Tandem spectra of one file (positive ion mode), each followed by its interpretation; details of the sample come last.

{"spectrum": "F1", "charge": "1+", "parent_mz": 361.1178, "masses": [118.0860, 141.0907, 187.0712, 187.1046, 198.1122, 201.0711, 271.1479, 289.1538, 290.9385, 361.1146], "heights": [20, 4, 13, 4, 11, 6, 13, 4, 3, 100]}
By mass alone: 141.0907 C8H13O2+, 118.0860 C5H12NO2+. Retention time: 259 s.

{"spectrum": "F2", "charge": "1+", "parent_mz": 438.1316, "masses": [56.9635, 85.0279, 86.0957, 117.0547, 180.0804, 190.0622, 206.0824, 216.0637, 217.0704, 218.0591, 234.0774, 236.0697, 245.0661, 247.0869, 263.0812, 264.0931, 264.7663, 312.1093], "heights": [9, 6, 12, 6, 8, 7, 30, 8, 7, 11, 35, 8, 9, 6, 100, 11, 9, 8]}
By mass alone: 117.0547 C5H9O3+, 86.0957 C5H12N+, 85.0279 C4H5O2+. Retention time: 264 s.

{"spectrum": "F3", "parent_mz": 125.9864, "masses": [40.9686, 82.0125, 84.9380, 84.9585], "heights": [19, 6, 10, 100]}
Reads as inorganic or metal-containing ion. (p = 0.65). Retention time: 264 s.

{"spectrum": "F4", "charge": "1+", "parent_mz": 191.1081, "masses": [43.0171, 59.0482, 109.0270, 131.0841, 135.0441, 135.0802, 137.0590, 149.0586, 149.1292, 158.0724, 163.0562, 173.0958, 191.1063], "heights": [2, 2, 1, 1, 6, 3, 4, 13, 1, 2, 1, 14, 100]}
Precursor loses H2O to 173.0958, C3H6 to 149.0586, C4H8 to 135.0441. Main product ions: 173.0958 C12H13O+, 149.0586 C9H9O2+, 137.0590 C8H9O2+, 135.0802 C9H11O+, 135.0441 C8H7O2+, 43.0171 C2H3O+. C12H15O2+; most likely C12H14O2 as [M+H]+. No structure assigned. (p = 0.82). Retention time: 271 s.
Structure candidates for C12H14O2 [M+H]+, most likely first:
  33% Butylphthalide, CCCCC1OC(=O)c2ccccc21
  9% 3,8-dimethyl-2,5-dihydro-1-benzoxepin-6-ol, CC1=CCc2c(O)cc(C)cc2OC1
  8% 2,2,4-trimethylchromen-7-ol, CC1=CC(C)(C)Oc2cc(O)ccc21
  50% something else

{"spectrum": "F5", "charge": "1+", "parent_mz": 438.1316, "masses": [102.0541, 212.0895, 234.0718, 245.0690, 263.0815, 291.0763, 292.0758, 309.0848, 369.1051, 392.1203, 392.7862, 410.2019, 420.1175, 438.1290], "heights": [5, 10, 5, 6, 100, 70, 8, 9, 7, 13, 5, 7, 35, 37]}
Precursor loses CH2O2 to 392.1203. Ranked ion formulas (unconfirmed): C19H26ClNNaO7+ (82% of fragment height). Top candidate: [M+Na]+ of C19H26ClNO7. Retention time: 263 s.

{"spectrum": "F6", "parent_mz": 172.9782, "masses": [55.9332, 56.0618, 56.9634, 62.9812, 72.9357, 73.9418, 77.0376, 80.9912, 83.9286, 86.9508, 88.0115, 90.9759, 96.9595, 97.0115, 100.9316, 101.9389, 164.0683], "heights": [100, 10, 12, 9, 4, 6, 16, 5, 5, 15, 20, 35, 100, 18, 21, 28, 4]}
Reads as inorganic or metal-containing ion. (p = 0.80). Retention time: 261 s.

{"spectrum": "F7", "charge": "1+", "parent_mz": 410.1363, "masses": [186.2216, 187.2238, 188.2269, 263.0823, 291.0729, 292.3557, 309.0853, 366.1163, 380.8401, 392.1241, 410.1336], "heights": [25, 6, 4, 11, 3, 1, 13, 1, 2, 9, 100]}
The ion is C21H20N3O6+. This scan alone may not settle the call. Retention time: 270 s.

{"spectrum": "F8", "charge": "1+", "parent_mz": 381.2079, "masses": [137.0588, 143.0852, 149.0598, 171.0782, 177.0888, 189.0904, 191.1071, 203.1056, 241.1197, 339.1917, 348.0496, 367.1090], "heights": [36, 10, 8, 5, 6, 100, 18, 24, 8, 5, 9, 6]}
Tentative composition C24H29O4+. (p = 0.79). Retention time: 268 s.
Structure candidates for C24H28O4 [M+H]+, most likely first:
  14% Cc1c(O)ccc(C23CCCC2C2(CCCC2)c2ccc(O)c(C)c2O3)c1O
  86% something else

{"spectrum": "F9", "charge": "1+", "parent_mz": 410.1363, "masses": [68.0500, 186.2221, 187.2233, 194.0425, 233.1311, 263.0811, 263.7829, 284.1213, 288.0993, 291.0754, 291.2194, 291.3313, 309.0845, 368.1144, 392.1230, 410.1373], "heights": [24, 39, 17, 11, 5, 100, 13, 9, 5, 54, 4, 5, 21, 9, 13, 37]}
C21H20N3O6+; most likely C21H19N3O6 as [M+H]+. No structure assigned. (p = 0.88). Retention time: 270 s.

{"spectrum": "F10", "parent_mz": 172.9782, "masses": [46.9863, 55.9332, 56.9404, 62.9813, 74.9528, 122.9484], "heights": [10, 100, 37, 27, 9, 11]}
Reads as inorganic or metal-containing ion. (p = 0.80). Retention time: 262 s.

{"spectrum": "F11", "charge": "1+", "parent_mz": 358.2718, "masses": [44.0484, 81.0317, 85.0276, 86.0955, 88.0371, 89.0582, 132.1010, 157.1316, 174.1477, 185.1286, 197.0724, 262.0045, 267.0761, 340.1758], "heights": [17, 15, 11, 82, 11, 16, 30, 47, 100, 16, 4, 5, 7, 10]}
Main product ions: 174.1477 C9H20NO2+, 157.1316 C8H17N2O+, 132.1010 C6H14NO2+, 86.0955 C5H12N+. C18H36N3O4+; most likely C18H35N3O4 as [M+H]+. No structure assigned. (p = 0.85). Retention time: 260 s.

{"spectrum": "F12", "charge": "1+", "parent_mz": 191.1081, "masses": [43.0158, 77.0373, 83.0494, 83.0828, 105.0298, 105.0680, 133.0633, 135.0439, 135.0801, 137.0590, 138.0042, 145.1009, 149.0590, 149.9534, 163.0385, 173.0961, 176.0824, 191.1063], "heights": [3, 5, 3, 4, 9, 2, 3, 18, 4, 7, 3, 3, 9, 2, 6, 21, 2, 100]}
Precursor loses H2O to 173.0961, C3H6 to 149.0590, CH2O2 to 145.1009, C4H8 to 135.0439. C12H15O2+; most likely C12H14O2 as [M+H]+. No structure assigned. (p = 0.82). Retention time: 266 s.
Structure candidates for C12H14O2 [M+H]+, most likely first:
  13% Butylphthalide, CCCCC1OC(=O)c2ccccc21
  11% 3-propan-2-yl-3,4-dihydroisochromen-1-one, CC(C)C1Cc2ccccc2C(=O)O1
  5% CC12C=CC(=O)C(=CO)C1CC=CC2
  3% 3-(2-methylpropyl)-3H-2-benzofuran-1-one, CC(C)CC1OC(=O)c2ccccc21
  68% something else

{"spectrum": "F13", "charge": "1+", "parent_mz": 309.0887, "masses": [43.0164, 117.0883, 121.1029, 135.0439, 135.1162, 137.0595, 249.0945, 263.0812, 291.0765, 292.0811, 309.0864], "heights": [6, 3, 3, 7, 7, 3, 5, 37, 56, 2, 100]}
The ion is C17H13N2O4+. This scan alone may not settle the call. Retention time: 262 s.

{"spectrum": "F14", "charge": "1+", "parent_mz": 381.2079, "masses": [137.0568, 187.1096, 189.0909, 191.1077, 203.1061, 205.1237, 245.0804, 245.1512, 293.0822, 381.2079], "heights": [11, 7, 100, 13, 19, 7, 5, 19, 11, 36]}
Tentative composition C24H29O4+. This scan alone may not settle the call. Retention time: 268 s.

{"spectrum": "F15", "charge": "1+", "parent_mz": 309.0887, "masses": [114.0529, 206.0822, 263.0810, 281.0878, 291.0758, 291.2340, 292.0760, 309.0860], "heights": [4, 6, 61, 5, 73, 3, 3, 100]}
C17H13N2O4+; most likely C17H12N2O4 as [M+H]+. No structure assigned. This scan alone may not settle the call. (p = 0.89). Retention time: 260 s.
Structure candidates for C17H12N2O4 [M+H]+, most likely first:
  38% Flazin, O=C(O)c1cc2c([nH]c3ccccc32)c(-c2ccc(CO)o2)n1
  7% Chaetominedione, O=c1[nH]c(=O)c(-c2ccc(CO)o2)c2[nH]c3ccccc3cc1-2
  3% O=C(O)CN1C(=O)c2ccccc2N2C(=O)c3ccccc3C12
  52% something else

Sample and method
Organism: Aspergillus christenseniae
Instrument: 6545 Q-TOF LC/MS
Study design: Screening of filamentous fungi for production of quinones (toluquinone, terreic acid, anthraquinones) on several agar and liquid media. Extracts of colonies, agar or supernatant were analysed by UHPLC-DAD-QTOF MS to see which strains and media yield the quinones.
Setting: agar plate screening
Medium: malt extract autolysate agar (Oxoid)
Strain: IBT 22043
Dataset: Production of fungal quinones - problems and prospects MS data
